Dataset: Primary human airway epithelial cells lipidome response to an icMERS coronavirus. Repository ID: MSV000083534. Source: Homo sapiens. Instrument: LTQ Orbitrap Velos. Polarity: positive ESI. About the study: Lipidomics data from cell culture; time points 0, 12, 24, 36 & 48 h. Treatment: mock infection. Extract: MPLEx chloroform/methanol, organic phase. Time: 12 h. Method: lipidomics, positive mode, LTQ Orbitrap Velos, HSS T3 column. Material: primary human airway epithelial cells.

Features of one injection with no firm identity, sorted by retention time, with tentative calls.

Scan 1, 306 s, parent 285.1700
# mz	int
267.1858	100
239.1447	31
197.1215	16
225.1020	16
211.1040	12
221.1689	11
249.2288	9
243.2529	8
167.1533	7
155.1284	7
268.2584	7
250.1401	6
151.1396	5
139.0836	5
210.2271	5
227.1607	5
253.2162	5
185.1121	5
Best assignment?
The ion is C15H25O5+. This scan alone may not settle the call. Some main peaks are unassigned, so the spectrum may be mixed.

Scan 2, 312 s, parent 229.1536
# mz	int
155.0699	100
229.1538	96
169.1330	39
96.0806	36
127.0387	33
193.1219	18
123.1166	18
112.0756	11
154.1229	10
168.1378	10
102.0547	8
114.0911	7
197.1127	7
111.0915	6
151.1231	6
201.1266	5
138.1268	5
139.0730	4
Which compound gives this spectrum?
Losses from the precursor: C2H4O2 to 169.1330, C2H5NO2 to 154.1229. Best ion formula, uncertain: C11H21N2O3+. This spectrum alone may not be enough to confirm it.

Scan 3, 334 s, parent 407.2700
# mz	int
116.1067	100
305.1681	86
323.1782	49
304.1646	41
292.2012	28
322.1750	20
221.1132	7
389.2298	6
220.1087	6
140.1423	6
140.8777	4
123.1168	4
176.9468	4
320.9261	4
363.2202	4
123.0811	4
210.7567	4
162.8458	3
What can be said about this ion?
Low-mass fragments fit 140.1423 C9H18N+, 116.1067 C6H14NO+. No confident formula. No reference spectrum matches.

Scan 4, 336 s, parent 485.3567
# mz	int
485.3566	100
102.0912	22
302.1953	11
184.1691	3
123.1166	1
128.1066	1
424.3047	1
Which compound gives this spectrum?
Likely CC1(C)CC(OC(=O)CCC(=O)OC2CC(C)(C)N(CCO)C(C)(C)C2)CC(C)(C)N1CCO (C26H48N2O6, [M+H]+).
Possible structures for C26H48N2O6 [M+H]+ (probability): CC1(C)CC(OC(=O)CCC(=O)OC2CC(C)(C)N(CCO)C(C)(C)C2)CC(C)(C)N1CCO 71%; CCON1C(C)(C)CC(OC(=O)CCC(=O)OC2CC(C)(C)N(OCC)C(C)(C)C2)CC1(C)C 4%; none of these 25%

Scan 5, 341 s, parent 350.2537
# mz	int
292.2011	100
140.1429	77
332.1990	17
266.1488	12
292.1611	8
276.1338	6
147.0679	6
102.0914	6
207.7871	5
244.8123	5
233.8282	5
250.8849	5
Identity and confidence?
Low-mass fragments fit 140.1429 C9H18N+, 102.0914 C5H12NO+. No confident formula. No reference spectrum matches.

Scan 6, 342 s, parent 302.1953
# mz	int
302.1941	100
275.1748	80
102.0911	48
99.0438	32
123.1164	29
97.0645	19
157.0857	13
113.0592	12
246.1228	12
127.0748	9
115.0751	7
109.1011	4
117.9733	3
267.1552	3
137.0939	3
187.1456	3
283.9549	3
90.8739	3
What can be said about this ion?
Best ion formula, uncertain: C15H28NO5+. This spectrum alone may not be enough to confirm it.

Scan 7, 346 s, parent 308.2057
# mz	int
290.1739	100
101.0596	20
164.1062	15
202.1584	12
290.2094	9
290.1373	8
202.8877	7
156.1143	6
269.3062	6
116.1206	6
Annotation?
Best ion formula, uncertain: C14H30NO6+. This spectrum alone may not be enough to confirm it.

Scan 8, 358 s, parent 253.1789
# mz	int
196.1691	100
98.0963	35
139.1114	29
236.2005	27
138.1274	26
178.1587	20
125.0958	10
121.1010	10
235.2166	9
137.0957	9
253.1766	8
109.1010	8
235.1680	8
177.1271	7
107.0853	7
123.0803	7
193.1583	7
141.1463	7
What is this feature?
Likely formula C15H24O3 ([M+H]+, ion C15H25O3+). Some main peaks are unassigned, so the spectrum may be mixed.

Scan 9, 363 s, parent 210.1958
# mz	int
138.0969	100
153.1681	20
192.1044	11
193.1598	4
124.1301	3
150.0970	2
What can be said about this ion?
The ion is C12H24N3+. This scan alone may not settle the call. Some main peaks are unassigned, so the spectrum may be mixed.

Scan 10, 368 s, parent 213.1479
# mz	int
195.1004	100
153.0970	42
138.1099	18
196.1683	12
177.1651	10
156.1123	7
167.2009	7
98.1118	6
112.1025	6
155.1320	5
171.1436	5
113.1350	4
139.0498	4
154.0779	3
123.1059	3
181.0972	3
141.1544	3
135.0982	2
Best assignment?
The ion is C12H21O3+. This scan alone may not settle the call. Some main peaks are unassigned, so the spectrum may be mixed.

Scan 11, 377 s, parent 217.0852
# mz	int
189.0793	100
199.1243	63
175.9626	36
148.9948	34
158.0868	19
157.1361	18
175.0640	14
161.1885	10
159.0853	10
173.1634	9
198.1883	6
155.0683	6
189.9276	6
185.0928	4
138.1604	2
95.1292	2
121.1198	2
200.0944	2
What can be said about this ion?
The ion is C13H13O3+. This scan alone may not settle the call. Some main peaks are unassigned, so the spectrum may be mixed.

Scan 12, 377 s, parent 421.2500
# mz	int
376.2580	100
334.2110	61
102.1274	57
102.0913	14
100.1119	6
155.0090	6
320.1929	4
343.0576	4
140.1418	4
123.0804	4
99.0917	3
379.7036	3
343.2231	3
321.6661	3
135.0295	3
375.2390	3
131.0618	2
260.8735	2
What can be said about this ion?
Low-mass fragments fit 102.1274 C6H16N+, 102.0913 C5H12NO+, 100.1119 C6H14N+. No confident formula. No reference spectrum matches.

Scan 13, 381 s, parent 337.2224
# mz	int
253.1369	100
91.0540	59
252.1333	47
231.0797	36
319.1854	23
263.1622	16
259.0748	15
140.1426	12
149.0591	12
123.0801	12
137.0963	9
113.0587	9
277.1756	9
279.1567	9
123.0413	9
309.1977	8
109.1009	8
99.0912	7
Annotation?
Low-mass fragments fit 140.1426 C9H18N+, 137.0963 C9H13O+, 123.0801 C8H11O+, 109.1009 C8H13+, 91.0540 C7H7+. No confident formula. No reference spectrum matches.

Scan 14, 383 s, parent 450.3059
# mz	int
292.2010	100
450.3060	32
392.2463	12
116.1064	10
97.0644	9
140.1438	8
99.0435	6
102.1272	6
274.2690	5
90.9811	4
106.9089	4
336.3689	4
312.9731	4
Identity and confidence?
Low-mass fragments fit 140.1438 C9H18N+, 102.1272 C6H16N+. No confident formula. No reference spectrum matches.

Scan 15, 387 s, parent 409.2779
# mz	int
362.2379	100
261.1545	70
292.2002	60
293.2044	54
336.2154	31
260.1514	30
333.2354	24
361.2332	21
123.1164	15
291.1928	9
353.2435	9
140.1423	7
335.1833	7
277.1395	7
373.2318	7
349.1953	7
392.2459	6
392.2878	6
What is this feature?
Low-mass fragments fit 140.1423 C9H18N+, 123.1164 C9H15+. No confident formula. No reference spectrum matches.

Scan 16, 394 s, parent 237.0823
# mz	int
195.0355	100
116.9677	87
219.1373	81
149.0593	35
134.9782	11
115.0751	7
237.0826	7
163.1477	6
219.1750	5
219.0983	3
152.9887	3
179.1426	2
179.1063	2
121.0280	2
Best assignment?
Probably not a sample metabolite as such: calcium adduct ion, CaC8H21O3S+.

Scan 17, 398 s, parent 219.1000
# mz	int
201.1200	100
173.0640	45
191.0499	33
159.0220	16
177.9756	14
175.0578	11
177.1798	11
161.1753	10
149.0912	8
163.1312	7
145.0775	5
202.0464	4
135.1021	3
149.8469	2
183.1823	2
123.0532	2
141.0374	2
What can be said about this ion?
The ion is C13H15O3+. This scan alone may not settle the call. Some main peaks are unassigned, so the spectrum may be mixed.

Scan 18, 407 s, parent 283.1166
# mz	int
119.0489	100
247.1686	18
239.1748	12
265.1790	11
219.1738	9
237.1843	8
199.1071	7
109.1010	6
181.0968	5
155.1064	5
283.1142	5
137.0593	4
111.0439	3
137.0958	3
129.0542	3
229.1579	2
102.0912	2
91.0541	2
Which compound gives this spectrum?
Likely formula C14H18O6 ([M+H]+, ion C14H19O6+).

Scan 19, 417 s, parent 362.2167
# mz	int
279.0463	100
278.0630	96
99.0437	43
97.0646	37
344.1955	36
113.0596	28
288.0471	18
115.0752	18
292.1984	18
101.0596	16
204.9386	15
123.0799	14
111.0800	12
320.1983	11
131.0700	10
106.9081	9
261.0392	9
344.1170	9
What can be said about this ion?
Low-mass fragments fit 131.0700 C6H11O3+, 115.0752 C6H11O2+, 113.0596 C6H9O2+, 101.0596 C5H9O2+, 97.0646 C6H9O+. No confident formula. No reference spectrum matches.

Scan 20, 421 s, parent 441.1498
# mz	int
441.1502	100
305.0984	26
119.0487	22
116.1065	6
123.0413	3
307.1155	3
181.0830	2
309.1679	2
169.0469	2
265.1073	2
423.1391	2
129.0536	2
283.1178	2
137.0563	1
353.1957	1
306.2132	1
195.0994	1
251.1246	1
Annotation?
Likely formula C22H26O8 ([M+Na]+, ion C22H26NaO8+). Class: Benzene and substituted derivatives.
Possible structures for C22H26O8 [M+Na]+ (probability): Cc1ccc(C(=O)OCC(O)C(O)C(O)C(O)COC(=O)c2ccc(C)cc2)cc1 (in silico) 13%; O=C(Cc1ccccc1)OCC(O)C(O)C(O)C(O)COC(=O)Cc1ccccc1 3%; none of these 84%

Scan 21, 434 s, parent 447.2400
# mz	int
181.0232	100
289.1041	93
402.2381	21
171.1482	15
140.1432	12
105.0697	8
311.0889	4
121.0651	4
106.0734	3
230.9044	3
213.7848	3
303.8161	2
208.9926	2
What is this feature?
Low-mass fragments fit 140.1432 C9H18N+, 105.0697 C8H9+. No confident formula. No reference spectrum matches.

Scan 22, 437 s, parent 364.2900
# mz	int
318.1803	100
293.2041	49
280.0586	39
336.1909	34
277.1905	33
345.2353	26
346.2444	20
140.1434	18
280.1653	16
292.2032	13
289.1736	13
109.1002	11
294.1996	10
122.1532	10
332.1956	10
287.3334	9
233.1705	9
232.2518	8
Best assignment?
Low-mass fragments fit 140.1434 C9H18N+, 109.1002 C8H13+. No confident formula. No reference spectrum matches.

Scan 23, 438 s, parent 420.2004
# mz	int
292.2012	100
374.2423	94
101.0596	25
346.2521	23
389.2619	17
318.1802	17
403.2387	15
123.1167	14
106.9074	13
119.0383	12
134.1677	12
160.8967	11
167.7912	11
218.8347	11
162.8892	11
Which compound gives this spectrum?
Low-mass fragments fit 123.1167 C9H15+, 101.0596 C5H9O2+. No confident formula. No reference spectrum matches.

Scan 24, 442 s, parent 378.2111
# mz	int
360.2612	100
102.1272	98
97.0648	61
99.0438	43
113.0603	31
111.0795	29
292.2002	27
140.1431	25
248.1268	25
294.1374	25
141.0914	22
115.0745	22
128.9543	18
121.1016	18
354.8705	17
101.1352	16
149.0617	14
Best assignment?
Low-mass fragments fit 141.0914 C8H13O2+, 140.1431 C9H18N+, 102.1272 C6H16N+, 99.0438 C5H7O2+, 97.0648 C6H9O+. No confident formula. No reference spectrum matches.

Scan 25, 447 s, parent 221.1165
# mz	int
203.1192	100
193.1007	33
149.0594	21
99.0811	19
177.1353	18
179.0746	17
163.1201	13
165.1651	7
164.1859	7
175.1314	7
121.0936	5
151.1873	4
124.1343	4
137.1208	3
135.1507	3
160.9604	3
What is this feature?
The ion is C13H17O3+. This scan alone may not settle the call. Some main peaks are unassigned, so the spectrum may be mixed.
